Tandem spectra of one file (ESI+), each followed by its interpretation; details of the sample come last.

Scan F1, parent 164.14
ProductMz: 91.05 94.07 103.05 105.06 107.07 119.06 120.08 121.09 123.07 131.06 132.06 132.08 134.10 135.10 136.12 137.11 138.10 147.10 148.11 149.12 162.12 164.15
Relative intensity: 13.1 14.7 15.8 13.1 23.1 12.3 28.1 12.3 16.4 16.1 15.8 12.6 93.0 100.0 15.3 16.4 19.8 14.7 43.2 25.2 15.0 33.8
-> Tentative composition C11H18N+. It comes off at 590 s.

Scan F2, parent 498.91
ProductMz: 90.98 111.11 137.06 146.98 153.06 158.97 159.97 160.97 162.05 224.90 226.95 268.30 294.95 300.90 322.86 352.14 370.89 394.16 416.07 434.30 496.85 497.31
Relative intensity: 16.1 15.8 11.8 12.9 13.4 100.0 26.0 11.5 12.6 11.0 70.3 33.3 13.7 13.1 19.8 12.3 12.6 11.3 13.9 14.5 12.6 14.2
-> Reads as inorganic or metal-containing ion. A better scan would help confirm this. It comes off at 599 s.

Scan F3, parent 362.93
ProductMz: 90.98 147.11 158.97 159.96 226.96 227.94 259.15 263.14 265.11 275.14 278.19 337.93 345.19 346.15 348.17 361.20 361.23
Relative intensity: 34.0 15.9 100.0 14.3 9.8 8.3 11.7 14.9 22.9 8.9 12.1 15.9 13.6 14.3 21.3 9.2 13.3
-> Reads as inorganic or metal-containing ion. A better scan would help confirm this. It comes off at 601 s.

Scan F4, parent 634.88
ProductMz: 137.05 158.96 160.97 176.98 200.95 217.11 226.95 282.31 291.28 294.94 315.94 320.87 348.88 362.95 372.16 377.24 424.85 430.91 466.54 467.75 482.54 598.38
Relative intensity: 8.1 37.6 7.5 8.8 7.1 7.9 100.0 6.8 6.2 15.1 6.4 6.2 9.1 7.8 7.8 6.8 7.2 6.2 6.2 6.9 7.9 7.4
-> Reads as inorganic or metal-containing ion. It comes off at 603 s.

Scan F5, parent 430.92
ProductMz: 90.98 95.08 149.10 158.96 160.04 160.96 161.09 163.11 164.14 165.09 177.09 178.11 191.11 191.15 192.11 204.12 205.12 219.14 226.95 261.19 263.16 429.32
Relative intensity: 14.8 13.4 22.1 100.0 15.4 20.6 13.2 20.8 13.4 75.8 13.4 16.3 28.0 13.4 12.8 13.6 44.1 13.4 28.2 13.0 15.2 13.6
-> Reads as inorganic or metal-containing ion. A better scan would help confirm this. It comes off at 606 s.

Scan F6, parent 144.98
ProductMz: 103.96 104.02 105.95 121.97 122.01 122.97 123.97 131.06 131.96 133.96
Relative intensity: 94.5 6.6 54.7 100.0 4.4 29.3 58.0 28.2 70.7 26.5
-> Reads as inorganic or metal-containing ion. It comes off at 607 s.

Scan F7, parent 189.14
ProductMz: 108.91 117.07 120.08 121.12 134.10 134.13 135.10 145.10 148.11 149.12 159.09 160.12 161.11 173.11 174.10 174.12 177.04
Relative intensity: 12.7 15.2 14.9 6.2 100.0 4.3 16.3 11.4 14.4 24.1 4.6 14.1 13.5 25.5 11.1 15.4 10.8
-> The ion is C12H17N2+. A better scan would help confirm this. It comes off at 612 s.

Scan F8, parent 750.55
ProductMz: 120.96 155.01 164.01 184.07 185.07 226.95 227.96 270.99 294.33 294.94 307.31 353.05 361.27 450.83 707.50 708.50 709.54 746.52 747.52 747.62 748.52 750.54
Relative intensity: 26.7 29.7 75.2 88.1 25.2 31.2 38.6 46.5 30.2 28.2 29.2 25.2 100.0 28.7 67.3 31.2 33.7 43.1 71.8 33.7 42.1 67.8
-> Tentative composition C43H77NO7P+. A better scan would help confirm this. It comes off at 613 s.

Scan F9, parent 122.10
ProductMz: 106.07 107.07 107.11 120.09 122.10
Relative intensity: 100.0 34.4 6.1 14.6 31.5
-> Tentatively N,N-Dimethylaniline, CN(C)c1ccccc1 (C8H11N, [M+H]+). A better scan would help confirm this. It comes off at 618 s.
Candidates for C8H11N [M+H]+, with the chance of each: N,N-Dimethylaniline, CN(C)c1ccccc1 (54%) | none of these (46%)

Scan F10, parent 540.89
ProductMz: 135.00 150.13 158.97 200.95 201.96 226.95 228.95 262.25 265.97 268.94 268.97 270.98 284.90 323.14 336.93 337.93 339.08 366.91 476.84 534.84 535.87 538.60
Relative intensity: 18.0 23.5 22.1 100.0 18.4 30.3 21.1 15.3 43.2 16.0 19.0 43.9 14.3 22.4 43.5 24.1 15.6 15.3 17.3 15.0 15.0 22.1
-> Reads as inorganic or metal-containing ion. It comes off at 622 s.

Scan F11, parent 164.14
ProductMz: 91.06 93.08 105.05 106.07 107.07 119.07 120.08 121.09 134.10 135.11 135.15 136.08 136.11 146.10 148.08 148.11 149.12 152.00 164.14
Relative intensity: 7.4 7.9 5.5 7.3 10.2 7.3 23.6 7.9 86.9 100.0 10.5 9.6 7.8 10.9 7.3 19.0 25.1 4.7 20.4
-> Likely formula C11H17N ([M+H]+, ion C11H18N+). A better scan would help confirm this. It comes off at 623 s.

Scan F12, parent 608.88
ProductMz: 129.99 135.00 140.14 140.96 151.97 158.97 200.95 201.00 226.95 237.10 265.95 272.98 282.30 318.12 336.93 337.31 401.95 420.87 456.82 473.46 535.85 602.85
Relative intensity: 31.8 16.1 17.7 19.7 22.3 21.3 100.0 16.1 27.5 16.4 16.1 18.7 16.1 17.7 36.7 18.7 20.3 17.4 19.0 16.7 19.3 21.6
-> Reads as inorganic or metal-containing ion. It comes off at 624 s.

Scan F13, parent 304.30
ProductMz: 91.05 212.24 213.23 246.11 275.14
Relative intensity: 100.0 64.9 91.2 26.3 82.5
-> Tentative composition C21H38N+. A better scan would help confirm this. It comes off at 625 s.

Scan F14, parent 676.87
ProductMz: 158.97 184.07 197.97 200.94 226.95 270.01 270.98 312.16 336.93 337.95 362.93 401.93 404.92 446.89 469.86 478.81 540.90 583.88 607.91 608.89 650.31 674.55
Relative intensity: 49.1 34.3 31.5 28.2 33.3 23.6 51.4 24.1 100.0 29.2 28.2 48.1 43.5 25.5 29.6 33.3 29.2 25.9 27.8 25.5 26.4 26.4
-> Reads as inorganic or metal-containing ion. It comes off at 633 s.

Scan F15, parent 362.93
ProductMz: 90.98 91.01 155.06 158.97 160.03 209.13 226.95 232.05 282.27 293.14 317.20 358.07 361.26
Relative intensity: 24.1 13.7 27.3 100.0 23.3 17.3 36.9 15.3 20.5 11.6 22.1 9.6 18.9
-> Reads as inorganic or metal-containing ion. A better scan would help confirm this. It comes off at 634 s.

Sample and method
Sample origin: Homo sapiens
Mass spectrometer: maXis
Clinical group: cystic fibrosis
Material: sputum
Method: maXis qTOF, positive mode
Extract: ethyl acetate then methanol
Study: 4y longitudinal
